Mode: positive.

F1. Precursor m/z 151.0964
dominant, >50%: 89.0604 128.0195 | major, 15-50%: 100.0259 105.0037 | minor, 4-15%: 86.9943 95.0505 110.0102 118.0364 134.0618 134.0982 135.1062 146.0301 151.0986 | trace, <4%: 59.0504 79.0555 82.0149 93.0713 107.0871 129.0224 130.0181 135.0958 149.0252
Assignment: [M+H]+ of C6H14O4, probably Triethylene glycol, OCCOCCOCCO. tR 669 s.

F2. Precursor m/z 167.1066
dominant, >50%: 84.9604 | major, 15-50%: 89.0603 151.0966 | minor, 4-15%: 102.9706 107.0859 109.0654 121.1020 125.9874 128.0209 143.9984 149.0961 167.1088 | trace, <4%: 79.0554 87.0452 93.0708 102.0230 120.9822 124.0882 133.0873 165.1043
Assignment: Ion formula C10H15O2+; adduct and structure open. Possibly formed in the source. Some main peaks are unassigned, so the spectrum may be mixed. tR 669 s.

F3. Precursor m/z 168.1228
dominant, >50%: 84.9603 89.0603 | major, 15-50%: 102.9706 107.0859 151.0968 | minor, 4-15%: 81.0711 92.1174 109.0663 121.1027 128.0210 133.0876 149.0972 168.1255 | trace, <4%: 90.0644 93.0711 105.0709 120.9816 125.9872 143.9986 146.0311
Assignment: Likely formula C6H14O4 ([M+NH4]+, ion C6H18NO4+). Some main peaks are unassigned, so the spectrum may be mixed. tR 671 s.

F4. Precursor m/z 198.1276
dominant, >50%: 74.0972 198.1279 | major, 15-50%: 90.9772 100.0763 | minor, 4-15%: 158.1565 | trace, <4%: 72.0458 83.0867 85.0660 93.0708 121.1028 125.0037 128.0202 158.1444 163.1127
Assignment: Fragments with one fitting formula: 74.0972 C4H12N+. Candidate ion formulas, none certain: C14H16N+ (score 0.77, explains 43%). The first would be C14H15N as [M+H]+. tR 673 s.

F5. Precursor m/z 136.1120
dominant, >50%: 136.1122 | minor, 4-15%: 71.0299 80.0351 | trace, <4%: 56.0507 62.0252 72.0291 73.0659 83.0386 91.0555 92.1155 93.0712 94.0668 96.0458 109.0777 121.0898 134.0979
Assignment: Ion formula C9H14N+; adduct and structure open. tR 673 s.

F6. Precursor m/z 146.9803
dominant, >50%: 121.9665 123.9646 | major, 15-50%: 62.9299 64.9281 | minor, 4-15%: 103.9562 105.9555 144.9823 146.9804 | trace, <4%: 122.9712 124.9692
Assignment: Likely inorganic or metal-containing ion. tR 675 s.

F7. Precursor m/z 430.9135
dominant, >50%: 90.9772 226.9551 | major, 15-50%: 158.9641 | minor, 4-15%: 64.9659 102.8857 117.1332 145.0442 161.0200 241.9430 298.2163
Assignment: Likely inorganic or metal-containing ion. tR 675 s.

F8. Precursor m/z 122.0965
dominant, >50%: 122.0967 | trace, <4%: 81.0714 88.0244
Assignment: Tentative composition C8H12N+. A better scan would help confirm this. tR 676 s.

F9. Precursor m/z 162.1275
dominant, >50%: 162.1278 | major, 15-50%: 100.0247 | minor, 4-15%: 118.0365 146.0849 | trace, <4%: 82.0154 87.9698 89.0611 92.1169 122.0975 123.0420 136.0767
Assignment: Fragments with one fitting formula: 122.0975 C8H12N+, 89.0611 C4H9O2+. tR 676 s.

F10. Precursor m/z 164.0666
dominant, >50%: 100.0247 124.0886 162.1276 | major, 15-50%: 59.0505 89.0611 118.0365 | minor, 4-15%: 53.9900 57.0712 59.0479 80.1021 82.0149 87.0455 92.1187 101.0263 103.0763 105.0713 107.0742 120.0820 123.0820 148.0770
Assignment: Fragments with one fitting formula: 105.0713 C8H9+, 59.0479 C3H7O+. tR 677 s.

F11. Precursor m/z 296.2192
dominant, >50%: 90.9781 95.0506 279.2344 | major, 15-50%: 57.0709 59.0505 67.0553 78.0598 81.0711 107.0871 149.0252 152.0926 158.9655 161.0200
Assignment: Fragments with one fitting formula: 107.0871 C8H11+, 95.0506 C6H7O+, 81.0711 C6H9+, 67.0553 C5H7+, 59.0505 C3H7O+, 57.0709 C4H9+. tR 677 s.

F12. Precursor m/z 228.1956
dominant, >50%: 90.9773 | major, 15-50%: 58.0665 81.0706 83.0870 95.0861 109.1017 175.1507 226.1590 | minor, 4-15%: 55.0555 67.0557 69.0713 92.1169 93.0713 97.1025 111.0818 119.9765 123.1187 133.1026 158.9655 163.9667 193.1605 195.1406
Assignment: Ion formula C13H26NO2+; adduct and structure open. tR 677 s.
Assigned peaks: 193.1605: C13H21O+; 133.1026: C10H13+; 123.1187: C9H15+; 111.0818: C7H11O+; 109.1017: C8H13+; 97.1025: C7H13+; 95.0861: C7H11+; 93.0713: C7H9+; 83.0870: C6H11+; 81.0706: C6H9+; 69.0713: C5H9+; 67.0557: C5H7+; 58.0665: C3H8N+; 55.0555: C4H7+

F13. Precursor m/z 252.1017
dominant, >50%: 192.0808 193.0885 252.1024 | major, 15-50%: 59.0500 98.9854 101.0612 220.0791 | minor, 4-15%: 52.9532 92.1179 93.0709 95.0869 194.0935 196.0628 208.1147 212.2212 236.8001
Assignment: Tentatively methyl benzo[b][1]benzazepine-11-carboxylate, COC(=O)N1c2ccccc2C=Cc2ccccc21 (C16H13NO2, [M+H]+). tR 679 s.
Assigned peaks: 252.1024: C16H14NO2+ (precursor); 192.0808: C14H10N+; 93.0709: C7H9+; 59.0500: C3H7O+
Ranked candidates for C16H13NO2 [M+H]+: methyl benzo[b][1]benzazepine-11-carboxylate, COC(=O)N1c2ccccc2C=Cc2ccccc21: 59%; not listed: 41%

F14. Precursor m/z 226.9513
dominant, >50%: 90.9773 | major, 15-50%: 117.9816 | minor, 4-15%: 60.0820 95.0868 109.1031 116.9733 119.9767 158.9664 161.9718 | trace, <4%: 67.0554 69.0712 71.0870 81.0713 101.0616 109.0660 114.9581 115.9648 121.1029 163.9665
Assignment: Likely inorganic or metal-containing ion. tR 679 s.

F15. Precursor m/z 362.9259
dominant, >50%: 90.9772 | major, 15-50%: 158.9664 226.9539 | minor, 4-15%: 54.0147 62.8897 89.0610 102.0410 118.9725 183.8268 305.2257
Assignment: Reads as salt cluster ion (C5H5O10Na6+). tR 679 s.

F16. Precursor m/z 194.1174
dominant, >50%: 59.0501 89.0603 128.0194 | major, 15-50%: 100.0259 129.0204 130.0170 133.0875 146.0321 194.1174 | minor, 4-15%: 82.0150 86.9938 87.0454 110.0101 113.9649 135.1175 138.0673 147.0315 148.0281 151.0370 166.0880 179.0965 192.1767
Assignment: Tentative composition C11H16NO2+. Some main peaks are unassigned, so the spectrum may be mixed. tR 680 s.

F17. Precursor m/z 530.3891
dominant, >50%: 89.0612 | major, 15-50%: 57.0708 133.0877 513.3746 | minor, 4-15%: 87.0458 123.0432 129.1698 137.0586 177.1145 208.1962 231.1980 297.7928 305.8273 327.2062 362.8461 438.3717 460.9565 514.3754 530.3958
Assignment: Tentatively CCCCCCCOCCOCCOCCOCCOCCOCCOCCOCCOCCO (C25H52O10, [M+NH4]+). tR 681 s.
Assigned peaks: 530.3958: C25H56NO10+ (precursor); 231.1980: C13H27O3+; 133.0877: C6H13O3+; 123.0432: C7H7O2+; 89.0612: C4H9O2+; 87.0458: C4H7O2+; 57.0708: C4H9+
Ranked candidates for C25H52O10 [M+NH4]+: CCCCCCCOCCOCCOCCOCCOCCOCCOCCOCCOCCO: 60%; not listed: 40%

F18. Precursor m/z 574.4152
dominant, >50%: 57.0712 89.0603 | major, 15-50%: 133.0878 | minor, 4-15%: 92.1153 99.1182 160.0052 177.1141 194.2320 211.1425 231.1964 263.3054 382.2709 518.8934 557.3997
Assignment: Tentatively CCCCCCCOCCOCCOCCOCCOCCOCCOCCOCCOCCOCCO (C27H56O11, [M+NH4]+). tR 682 s.
Assigned peaks: 231.1964: C13H27O3+; 177.1141: C8H17O4+; 133.0878: C6H13O3+; 99.1182: C7H15+; 89.0603: C4H9O2+; 57.0712: C4H9+
Ranked candidates for C27H56O11 [M+NH4]+: CCCCCCCOCCOCCOCCOCCOCCOCCOCCOCCOCCOCCO: 62%; not listed: 38%

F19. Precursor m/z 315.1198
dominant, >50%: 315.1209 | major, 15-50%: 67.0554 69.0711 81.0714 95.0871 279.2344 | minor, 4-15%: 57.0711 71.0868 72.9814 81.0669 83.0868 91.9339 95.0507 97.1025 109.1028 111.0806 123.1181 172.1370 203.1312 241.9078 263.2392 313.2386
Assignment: Tentative composition C18H19O5+. The call may need more than this one scan. tR 682 s.
Assigned peaks: 315.1209: C18H19O5+ (precursor); 111.0806: C7H11O+; 109.1028: C8H13+; 97.1025: C7H13+; 95.0871: C7H11+; 95.0507: C6H7O+; 83.0868: C6H11+; 81.0714: C6H9+; 71.0868: C5H11+; 69.0711: C5H9+; 67.0554: C5H7+; 57.0711: C4H9+

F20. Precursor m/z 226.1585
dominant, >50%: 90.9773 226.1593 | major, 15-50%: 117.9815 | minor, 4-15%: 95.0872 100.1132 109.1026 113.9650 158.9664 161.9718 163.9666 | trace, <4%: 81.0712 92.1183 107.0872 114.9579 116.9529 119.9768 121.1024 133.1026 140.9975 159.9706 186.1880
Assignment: Tentative composition C16H20N+. Another ion of the same compound would help confirm this. Some main peaks are unassigned, so the spectrum may be mixed. tR 683 s.

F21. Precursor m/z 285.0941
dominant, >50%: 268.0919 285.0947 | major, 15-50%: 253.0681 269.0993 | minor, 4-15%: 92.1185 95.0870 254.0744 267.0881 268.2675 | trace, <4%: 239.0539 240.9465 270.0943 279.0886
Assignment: Mass differences fit CH4O to 253.0681. Candidate ion formulas, none certain: C17H17O2S+ (score 0.55, explains 60%); C11H18NaO7+ (score 0.16, explains 60%). The first would be C17H16O2S as [M+H]+. If C17H17O2S+: fragments: 253.0681 C16H13OS+, 95.0870 C7H11+. tR 683 s.

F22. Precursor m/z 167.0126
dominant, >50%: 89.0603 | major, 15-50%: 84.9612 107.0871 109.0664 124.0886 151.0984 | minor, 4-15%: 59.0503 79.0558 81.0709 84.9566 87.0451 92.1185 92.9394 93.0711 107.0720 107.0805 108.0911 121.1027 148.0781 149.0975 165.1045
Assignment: Reads as calcium adduct ion (CaC5H7N2O2+). A better scan would help confirm this. tR 684 s.

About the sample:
Organism listed for the study: Law enforcement seizures, Powder
Material: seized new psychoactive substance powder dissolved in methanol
Extract: methanol
Title: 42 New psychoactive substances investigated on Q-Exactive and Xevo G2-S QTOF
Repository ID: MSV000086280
